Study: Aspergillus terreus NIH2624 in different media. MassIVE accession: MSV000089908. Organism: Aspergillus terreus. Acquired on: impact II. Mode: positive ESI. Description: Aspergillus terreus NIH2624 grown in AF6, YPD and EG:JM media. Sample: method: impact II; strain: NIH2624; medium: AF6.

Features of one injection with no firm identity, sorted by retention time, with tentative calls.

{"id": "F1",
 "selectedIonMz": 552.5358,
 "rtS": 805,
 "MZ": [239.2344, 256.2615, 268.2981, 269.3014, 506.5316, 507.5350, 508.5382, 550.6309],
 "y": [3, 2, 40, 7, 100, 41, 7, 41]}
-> Tentative composition C35H70NO3+.

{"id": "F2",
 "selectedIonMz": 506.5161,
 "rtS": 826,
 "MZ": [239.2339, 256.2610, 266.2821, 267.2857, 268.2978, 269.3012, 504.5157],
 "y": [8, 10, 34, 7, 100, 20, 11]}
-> Reads as inorganic or metal-containing ion. A better scan would help confirm this. Estimated probability 0.58.

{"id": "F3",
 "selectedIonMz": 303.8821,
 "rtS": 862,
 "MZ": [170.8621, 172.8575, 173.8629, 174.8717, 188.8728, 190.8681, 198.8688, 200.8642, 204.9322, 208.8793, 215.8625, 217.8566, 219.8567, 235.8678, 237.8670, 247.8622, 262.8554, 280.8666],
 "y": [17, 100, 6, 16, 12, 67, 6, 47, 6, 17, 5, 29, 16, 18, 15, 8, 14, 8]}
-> Reads as inorganic or metal-containing ion. Estimated probability 0.80.

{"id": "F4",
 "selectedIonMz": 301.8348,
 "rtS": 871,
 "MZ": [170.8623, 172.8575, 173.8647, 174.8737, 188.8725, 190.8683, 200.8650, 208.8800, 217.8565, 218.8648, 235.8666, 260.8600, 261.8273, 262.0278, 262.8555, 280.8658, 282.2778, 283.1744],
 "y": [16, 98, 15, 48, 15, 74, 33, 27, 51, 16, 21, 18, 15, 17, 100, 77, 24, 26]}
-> Reads as inorganic or metal-containing ion. Estimated probability 0.80.
